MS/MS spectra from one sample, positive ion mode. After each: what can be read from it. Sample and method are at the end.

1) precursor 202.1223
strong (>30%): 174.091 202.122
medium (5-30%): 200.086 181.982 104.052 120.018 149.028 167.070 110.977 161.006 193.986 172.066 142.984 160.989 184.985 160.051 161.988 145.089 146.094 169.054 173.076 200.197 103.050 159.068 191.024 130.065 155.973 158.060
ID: Ion formula C13H16NO+; adduct and structure open. A better scan would help confirm this. tR 3.8 min.

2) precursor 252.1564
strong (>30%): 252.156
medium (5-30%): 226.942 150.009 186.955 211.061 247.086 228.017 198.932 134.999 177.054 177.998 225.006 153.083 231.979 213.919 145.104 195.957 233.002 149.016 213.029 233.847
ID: Ion formula C12H23NNaO3+; adduct and structure open. This ion alone may not settle the call. Much of the strong signal is not assigned to this ion. tR 5.5 min.

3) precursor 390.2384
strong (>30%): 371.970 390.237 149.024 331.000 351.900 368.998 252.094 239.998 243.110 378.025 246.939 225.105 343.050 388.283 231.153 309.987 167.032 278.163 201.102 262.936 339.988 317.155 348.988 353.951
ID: Ion formula probably C21H32N3O4+. A better scan would help confirm this. Much of the strong signal is not assigned to this ion. tR 5.7 min.

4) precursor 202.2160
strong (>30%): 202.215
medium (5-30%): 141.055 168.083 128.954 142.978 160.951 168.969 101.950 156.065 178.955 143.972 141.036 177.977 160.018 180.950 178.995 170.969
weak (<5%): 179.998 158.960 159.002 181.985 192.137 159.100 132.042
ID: Ion formula probably C12H28NO+. A better scan would help confirm this. tR 5.9 min.

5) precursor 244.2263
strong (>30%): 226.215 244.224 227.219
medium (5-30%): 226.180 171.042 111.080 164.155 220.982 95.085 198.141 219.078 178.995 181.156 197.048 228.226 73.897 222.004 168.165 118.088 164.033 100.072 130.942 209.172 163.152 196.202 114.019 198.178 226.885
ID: Ion formula probably C14H30NO2+. tR 6.1 min.

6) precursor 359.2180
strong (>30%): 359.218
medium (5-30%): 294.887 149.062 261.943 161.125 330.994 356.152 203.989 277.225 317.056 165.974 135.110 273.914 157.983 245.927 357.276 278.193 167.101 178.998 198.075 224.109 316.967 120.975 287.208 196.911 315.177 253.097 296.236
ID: Ion formula probably C20H32NaO4+. A better scan would help confirm this. Much of the strong signal is not assigned to this ion. tR 8.4 min.

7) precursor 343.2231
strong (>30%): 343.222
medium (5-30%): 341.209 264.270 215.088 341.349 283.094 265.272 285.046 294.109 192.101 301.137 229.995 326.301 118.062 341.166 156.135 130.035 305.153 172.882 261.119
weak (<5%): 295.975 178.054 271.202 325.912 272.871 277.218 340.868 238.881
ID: Ion formula probably C20H32NaO3+. This ion alone may not settle the call. tR 9.0 min.

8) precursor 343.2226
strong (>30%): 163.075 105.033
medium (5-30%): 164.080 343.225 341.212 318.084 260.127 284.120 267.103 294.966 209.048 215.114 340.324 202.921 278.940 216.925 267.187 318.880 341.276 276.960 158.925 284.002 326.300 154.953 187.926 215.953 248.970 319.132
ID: Ion formula probably C20H32NaO3+. A better scan would help confirm this. tR 9.3 min.

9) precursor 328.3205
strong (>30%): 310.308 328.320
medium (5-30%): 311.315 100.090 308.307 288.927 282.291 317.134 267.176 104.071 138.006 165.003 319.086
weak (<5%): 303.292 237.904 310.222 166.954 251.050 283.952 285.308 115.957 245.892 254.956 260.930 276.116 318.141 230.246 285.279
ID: Ion formula probably C20H42NO2+. tR 9.3 min.
Peaks: 104.071 C4H10NO2+ | 230.246 C14H32NO+ loss of C6H10O | 285.279 C18H37O2+ loss of C2H5N | 310.308 C20H40NO+ loss of H2O | 328.320 C20H42NO2+ (precursor)

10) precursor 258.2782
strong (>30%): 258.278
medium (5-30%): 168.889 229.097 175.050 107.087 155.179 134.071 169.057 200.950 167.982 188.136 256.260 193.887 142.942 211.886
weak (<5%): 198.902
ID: Ion formula probably C16H36NO+. A better scan would help confirm this. tR 9.3 min.

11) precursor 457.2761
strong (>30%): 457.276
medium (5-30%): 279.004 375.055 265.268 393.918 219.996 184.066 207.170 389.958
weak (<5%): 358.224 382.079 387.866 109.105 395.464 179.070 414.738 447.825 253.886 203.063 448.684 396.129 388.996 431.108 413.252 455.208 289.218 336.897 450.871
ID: Ion formula probably C22H42NaO8+. This ion alone may not settle the call. tR 9.3 min.

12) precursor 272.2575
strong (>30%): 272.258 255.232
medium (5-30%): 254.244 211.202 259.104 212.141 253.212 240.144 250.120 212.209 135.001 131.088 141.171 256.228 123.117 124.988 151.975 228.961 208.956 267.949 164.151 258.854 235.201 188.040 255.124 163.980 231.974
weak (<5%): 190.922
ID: Ion formula probably C16H34NO2+. tR 9.4 min.

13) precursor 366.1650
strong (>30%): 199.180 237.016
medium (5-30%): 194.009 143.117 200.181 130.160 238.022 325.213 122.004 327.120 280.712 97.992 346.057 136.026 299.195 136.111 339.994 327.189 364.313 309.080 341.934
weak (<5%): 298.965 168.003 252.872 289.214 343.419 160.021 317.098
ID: Ion C18H28N3OS2+, likely [M+H]+ of C18H27N3OS2; structure open. tR 9.5 min.
Peaks: 122.004 C6H4NS+ | 130.160 C8H20N+ | 136.026 C4H10NS2+ | 136.111 C9H14N+ | 143.117 C7H15N2O+ | 160.021 C9H6NS+ | 194.009 C9H8NS2+ | 199.180 C11H23N2O+ | 237.016 C10H9N2OS2+

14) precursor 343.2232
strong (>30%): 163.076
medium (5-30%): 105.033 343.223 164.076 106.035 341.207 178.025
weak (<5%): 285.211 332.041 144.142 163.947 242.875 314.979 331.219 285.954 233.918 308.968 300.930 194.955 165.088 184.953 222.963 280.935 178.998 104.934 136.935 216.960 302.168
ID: Tentatively Grindelic acid, CC1=CCC2C(C)(C)CCCC2(C)C12CCC(C)(CC(=O)O)O2 (C20H32O3, [M+Na]+). A better scan would help confirm this. tR 9.5 min.
Peaks: 105.033 C7H5O+ | 163.076 C10H11O2+ | 343.223 C20H32NaO3+ (precursor)
Candidates for C20H32O3 [M+Na]+, with the chance of each: Grindelic acid, CC1=CCC2C(C)(C)CCCC2(C)C12CCC(C)(CC(=O)O)O2 54% | none of these 46%

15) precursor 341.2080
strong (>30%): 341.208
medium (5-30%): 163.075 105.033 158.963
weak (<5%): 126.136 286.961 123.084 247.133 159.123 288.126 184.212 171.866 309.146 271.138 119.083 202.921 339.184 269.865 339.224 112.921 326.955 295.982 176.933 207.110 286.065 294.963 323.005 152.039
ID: Ion formula probably C20H30NaO3+. This ion alone may not settle the call. tR 9.8 min.

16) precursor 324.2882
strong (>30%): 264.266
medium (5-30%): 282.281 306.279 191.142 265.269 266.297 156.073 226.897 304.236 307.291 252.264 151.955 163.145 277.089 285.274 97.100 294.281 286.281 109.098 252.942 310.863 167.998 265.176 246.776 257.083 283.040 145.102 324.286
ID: Ion formula probably C20H38NO2+. tR 10.0 min.
Peaks: 97.100 C7H13+ | 145.102 C11H13+ | 264.266 C18H34N+ loss of C2H4O2 | 282.281 C18H36NO+ loss of C2H2O | 294.281 C19H36NO+ loss of CH2O | 306.279 C20H36NO+ loss of H2O | 324.286 C20H38NO2+ (precursor)

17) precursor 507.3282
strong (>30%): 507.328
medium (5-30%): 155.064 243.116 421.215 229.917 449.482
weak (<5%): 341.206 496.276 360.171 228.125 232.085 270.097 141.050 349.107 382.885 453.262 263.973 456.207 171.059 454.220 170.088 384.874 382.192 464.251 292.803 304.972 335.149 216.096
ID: Ion formula probably C29H47O7+. A better scan would help confirm this. tR 10.1 min.

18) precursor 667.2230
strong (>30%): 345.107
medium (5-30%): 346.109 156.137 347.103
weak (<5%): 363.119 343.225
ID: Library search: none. Formula candidates: C26H39N2O18+ (score 0.10, explains 100%). tR 10.2 min.

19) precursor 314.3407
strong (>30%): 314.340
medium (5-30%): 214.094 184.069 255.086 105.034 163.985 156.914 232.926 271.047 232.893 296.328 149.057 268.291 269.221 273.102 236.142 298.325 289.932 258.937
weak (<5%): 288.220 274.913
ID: Ion formula probably C20H44NO+. A better scan would help confirm this. tR 10.2 min.

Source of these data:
Species: Streptococcus sp. C150
Mass spectrometer: maXis
Preparation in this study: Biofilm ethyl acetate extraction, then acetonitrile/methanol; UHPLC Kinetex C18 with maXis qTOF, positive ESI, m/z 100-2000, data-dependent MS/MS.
Material: biofilm extract
Dataset: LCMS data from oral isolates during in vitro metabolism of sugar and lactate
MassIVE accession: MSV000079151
